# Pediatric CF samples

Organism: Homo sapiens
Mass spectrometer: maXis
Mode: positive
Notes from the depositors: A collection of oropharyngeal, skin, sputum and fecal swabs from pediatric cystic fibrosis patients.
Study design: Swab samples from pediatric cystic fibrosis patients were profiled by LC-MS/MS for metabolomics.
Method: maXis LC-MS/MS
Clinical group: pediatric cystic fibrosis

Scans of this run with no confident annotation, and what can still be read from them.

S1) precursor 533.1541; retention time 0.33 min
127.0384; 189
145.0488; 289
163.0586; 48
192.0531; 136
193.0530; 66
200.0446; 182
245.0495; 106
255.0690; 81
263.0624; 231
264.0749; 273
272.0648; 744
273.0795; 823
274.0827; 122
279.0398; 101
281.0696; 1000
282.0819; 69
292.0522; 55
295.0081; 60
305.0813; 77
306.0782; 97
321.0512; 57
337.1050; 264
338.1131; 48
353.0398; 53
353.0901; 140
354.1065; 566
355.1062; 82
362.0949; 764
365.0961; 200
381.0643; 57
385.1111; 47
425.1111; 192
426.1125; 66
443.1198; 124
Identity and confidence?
Mass differences fit C6H12O6 to 353.0901. Candidate ion formulas, none certain: C20H29N4O11S+ (100% of fragment height). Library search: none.

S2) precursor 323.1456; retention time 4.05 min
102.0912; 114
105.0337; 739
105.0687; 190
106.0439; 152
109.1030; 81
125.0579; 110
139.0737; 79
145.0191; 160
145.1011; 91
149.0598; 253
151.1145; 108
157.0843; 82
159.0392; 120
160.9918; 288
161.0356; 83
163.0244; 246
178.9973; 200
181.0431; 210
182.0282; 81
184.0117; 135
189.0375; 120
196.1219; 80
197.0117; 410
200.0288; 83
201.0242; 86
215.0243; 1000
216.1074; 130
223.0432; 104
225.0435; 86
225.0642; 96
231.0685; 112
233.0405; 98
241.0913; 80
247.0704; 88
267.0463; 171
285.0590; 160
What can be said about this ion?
By mass alone: 145.1011 C11H13+, 102.0912 C5H12NO+. No confident formula. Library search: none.

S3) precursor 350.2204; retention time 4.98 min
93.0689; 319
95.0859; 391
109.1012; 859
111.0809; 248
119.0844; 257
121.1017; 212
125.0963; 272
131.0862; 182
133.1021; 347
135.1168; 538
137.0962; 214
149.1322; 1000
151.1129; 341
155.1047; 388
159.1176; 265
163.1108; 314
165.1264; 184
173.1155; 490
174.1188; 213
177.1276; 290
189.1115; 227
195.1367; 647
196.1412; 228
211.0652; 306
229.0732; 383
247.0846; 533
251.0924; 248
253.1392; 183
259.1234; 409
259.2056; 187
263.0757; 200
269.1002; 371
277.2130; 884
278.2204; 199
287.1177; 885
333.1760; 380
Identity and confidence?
By mass alone: 149.1322 C11H17+, 137.0962 C9H13O+, 135.1168 C10H15+, 125.0963 C8H13O+, 121.1017 C9H13+, 119.0844 C9H11+, 111.0809 C7H11O+, 109.1012 C8H13+, 95.0859 C7H11+, 93.0689 C7H9+. No confident formula. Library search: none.

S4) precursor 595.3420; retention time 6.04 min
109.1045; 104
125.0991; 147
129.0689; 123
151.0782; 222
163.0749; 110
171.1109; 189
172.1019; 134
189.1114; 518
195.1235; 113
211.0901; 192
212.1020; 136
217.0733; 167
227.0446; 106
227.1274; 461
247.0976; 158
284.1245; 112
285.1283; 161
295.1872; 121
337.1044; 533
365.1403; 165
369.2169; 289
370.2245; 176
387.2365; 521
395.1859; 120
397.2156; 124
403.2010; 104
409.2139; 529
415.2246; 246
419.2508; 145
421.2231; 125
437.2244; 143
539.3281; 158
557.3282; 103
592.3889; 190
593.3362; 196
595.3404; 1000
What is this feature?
By mass alone: 129.0689 C10H9+. No confident formula. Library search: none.

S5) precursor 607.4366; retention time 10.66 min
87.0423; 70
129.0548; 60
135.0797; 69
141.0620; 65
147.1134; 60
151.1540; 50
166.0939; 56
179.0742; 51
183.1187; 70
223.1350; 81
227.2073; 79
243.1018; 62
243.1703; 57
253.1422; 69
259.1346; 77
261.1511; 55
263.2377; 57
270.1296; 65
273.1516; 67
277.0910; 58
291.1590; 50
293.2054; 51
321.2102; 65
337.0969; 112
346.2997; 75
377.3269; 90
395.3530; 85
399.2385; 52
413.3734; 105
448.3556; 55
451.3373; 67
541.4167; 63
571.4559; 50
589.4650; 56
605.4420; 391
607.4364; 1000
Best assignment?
By mass alone: 129.0548 C6H9O3+. No confident formula. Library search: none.

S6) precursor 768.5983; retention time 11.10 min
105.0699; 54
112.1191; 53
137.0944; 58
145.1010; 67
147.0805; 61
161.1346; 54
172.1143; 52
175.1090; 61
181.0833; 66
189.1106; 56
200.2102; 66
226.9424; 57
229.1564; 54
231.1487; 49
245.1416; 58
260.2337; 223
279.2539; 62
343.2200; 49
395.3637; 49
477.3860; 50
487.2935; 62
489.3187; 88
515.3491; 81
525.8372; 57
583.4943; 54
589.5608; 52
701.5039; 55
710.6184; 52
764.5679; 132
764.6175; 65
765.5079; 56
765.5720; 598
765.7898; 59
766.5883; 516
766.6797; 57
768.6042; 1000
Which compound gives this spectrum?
By mass alone: 145.1010 C11H13+, 105.0699 C8H9+. No confident formula. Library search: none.

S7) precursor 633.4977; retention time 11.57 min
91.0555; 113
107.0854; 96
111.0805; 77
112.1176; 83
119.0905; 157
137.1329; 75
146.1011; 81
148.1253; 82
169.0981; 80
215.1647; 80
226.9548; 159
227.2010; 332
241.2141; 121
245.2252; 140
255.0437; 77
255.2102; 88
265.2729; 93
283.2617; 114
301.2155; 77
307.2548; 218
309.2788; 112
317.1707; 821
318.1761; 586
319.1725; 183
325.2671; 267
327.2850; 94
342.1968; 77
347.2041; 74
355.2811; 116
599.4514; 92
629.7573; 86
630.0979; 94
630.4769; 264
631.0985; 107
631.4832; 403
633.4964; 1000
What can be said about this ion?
By mass alone: 137.1329 C10H17+, 111.0805 C7H11O+, 107.0854 C8H11+. No confident formula. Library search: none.

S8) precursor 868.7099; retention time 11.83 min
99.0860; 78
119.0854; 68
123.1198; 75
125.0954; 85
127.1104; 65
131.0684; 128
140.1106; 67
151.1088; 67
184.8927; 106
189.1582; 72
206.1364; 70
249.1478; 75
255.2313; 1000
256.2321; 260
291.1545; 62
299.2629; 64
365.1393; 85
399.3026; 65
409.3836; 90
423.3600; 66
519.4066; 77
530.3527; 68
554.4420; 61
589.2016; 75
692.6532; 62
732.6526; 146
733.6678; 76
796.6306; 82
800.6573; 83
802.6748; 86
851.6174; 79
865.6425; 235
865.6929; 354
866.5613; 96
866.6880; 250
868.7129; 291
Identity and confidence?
By mass alone: 119.0854 C9H11+. No confident formula. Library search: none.

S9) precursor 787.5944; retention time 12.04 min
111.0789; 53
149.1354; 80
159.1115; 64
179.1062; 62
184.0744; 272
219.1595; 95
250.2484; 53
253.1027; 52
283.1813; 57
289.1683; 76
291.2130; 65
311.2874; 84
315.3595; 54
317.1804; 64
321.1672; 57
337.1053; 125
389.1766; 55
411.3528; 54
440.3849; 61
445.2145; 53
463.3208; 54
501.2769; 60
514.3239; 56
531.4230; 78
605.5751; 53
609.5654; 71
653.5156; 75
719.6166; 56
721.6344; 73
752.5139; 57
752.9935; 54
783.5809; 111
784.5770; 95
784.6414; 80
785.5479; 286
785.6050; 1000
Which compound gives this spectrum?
Tentative composition C43H84N2O8P+. Much of the strong signal is not assigned to this ion.
